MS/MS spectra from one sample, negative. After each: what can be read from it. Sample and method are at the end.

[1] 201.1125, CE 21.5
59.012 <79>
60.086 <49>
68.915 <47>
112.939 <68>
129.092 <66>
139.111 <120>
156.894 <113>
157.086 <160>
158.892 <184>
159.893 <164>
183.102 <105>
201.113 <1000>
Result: The ion is C10H17O4-. The spectrum may be mixed. Elutes at 1484 s.

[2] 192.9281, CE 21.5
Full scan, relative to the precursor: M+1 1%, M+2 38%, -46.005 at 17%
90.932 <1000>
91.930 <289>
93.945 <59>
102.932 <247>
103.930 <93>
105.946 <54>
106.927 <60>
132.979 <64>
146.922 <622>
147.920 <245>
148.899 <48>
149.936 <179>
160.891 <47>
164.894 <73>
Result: Likely inorganic or metal-containing ion. Estimated probability 0.80. Elutes at 1476 s.

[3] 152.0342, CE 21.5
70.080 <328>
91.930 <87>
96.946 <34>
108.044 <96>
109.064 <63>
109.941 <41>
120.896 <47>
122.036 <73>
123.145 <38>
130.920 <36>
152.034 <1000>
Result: Precursor loses CO2 to 108.044. Elutes at 1477 s.

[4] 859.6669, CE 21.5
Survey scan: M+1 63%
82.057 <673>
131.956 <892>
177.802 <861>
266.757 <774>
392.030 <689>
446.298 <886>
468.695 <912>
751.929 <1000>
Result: Best ion formula, uncertain: C52H91O9-. A better scan would help confirm this. Some main peaks are unassigned, so the spectrum may be mixed. Elutes at 1481 s.

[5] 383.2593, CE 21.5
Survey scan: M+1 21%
163.112 <12> <C11H15O->
207.139 <8> <C13H19O2- (C12H16O lost)>
279.912 <5>
383.259 <1000> <C25H35O3- (precursor)>
Result: Best ion formula, uncertain: C25H35O3-. Estimated probability 0.83. Elutes at 1476 s.

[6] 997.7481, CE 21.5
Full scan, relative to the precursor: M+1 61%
110.856 <17>
110.865 <55>
255.233 <199> <C16H31O2->
269.248 <212> <C17H33O2->
279.233 <332> <C18H31O2->
391.226 <32> <C19H36O6P->
405.242 <23> <C20H38O6P->
735.518 <18> <C39H76O10P->
997.748 <1000> <C57H106O11P- (precursor)>
Result: Likely formula C57H107O11P ([M-H]-, ion C57H106O11P-). Estimated probability 0.81. Elutes at 1480 s.
Possible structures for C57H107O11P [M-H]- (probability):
CCCCCC=CCC=CCCCCCCCC(=O)OC(COC(=O)CCCCCCCCCCCCCCC)COP(=O)(O)OCC(O)COC(=O)CCCCCCCCCCCCCCCC (in silico) (0.12)
CCCCCC=CCC=CCCCCCCCC(=O)OC(COC(=O)CCCCCCCCCCCCCCCC)COP(=O)(O)OCC(O)COC(=O)CCCCCCCCCCCCCCC (in silico) (0.05)
CCCCCC=CCC=CCCCCCCCC(=O)OC(COC(=O)CCCCCCCCCCCCCCCC)COP(=O)(O)OCC(CO)OC(=O)CCCCCCCCCCCCCCC (in silico) (0.03)
something else (0.80)

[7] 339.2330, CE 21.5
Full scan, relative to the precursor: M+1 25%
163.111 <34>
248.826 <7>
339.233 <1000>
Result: Likely 2,2`-Methylenebis(6-tert-butyl-p-cresol), Cc1cc(Cc2cc(C)cc(C(C)(C)C)c2O)c(O)c(C(C)(C)C)c1 (C23H32O2, [M-H]-). Elutes at 1475 s.

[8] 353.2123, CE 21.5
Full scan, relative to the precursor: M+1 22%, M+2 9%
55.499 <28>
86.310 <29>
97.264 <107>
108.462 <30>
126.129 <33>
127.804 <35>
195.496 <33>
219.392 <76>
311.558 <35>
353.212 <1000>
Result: Best ion formula, uncertain: C23H29O3-. A better scan would help confirm this. Elutes at 1489 s.

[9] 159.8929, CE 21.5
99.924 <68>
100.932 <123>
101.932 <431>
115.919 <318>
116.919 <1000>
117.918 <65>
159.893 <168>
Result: Likely inorganic or metal-containing ion. Estimated probability 0.80. The spectrum may be mixed. Elutes at 1479 s.

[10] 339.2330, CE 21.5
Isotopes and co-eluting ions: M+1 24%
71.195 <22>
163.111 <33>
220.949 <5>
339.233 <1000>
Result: The ion is C23H31O2-. A better scan would help confirm this. Elutes at 1486 s.

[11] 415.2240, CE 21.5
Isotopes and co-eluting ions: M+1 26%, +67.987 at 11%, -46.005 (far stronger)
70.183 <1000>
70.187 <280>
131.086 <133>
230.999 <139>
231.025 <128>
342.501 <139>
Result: Best ion formula, uncertain: C23H31N2O5-. This ion alone may not settle the call. Some main peaks are unassigned, so the spectrum may be mixed. Elutes at 1482 s.

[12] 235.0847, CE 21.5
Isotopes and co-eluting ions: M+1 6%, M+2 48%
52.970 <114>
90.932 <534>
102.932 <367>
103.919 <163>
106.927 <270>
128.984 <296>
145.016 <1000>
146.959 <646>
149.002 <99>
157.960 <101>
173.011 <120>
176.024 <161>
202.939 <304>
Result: Likely inorganic or metal-containing ion. A better scan would help confirm this. Estimated probability 0.78. Elutes at 1482 s.

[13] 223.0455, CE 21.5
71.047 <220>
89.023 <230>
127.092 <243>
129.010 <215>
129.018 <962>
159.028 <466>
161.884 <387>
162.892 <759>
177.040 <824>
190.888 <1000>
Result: Likely inorganic or metal-containing ion. Estimated probability 0.80. The spectrum may be mixed. Elutes at 1486 s.

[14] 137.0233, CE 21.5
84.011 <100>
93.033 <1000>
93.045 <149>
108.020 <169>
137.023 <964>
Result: Likely inorganic or metal-containing ion. A better scan would help confirm this. Estimated probability 0.78. The spectrum may be mixed. Elutes at 1473 s.

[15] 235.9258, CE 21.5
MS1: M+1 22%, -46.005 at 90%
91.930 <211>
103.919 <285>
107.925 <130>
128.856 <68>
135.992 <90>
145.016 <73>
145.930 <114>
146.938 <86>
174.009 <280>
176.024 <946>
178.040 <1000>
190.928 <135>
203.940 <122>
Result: Likely inorganic or metal-containing ion. Estimated probability 0.80. Elutes at 1475 s.

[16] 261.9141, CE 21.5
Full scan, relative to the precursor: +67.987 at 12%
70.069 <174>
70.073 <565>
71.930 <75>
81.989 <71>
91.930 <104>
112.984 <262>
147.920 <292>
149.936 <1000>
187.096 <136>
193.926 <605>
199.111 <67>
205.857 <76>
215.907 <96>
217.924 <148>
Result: Likely inorganic or metal-containing ion. Estimated probability 0.80. Elutes at 1489 s.

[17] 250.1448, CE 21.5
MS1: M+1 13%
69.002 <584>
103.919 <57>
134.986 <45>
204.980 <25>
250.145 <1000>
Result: Likely inorganic or metal-containing ion. A better scan would help confirm this. Estimated probability 0.78. Elutes at 1490 s.

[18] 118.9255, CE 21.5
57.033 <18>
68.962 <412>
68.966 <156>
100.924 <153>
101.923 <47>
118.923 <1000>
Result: Likely inorganic or metal-containing ion. Estimated probability 0.80. The spectrum may be mixed. Elutes at 1476 s.

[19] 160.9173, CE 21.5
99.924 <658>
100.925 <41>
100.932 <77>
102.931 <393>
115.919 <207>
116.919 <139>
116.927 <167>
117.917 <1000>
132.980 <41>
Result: Likely inorganic or metal-containing ion. Estimated probability 0.80. The spectrum may be mixed. Elutes at 1477 s.

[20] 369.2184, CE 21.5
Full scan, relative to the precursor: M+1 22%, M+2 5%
233.166 <664> <C14H21N2O- (C8H8O2 lost)>
295.182 <1000> <C19H23N2O- (C3H6O2 lost)>
Result: Best ion formula, uncertain: C22H29N2O3-. Estimated probability 0.70. Elutes at 1479 s.

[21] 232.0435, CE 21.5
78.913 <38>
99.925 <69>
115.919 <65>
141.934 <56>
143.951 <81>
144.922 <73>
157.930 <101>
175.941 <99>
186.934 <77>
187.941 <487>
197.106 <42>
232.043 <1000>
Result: Likely inorganic or metal-containing ion. Estimated probability 0.80. The spectrum may be mixed. Elutes at 1485 s.

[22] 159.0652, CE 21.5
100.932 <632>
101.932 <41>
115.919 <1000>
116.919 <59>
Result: Likely inorganic or metal-containing ion. Estimated probability 0.80. The spectrum may be mixed. Elutes at 1480 s.

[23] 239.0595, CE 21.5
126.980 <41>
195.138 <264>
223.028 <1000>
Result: Ranked ion formulas (unconfirmed): C8H15O6S- (38% of fragment height); C11H12ClN2O2- (38% of fragment height). The spectrum may be mixed. Elutes at 1486 s.

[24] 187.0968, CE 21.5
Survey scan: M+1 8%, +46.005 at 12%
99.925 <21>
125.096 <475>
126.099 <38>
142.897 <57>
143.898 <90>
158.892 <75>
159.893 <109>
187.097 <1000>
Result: Likely inorganic or metal-containing ion. A better scan would help confirm this. Estimated probability 0.78. Elutes at 1473 s.

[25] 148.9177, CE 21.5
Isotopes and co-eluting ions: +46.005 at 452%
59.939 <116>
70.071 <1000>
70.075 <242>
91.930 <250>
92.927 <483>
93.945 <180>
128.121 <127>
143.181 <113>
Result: Likely inorganic or metal-containing ion. Estimated probability 0.80. Elutes at 1479 s.

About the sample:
Organism or sample type: Solanum lycopersicum
Instrument: Thermo Q Exactive Plus Orbitrap
Material: roots
Extract: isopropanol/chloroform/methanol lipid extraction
Strain: Moneymaker
Treatment: hypoxia (48 h waterlogging)
Method: C30 reversed phase, negative mode
Project: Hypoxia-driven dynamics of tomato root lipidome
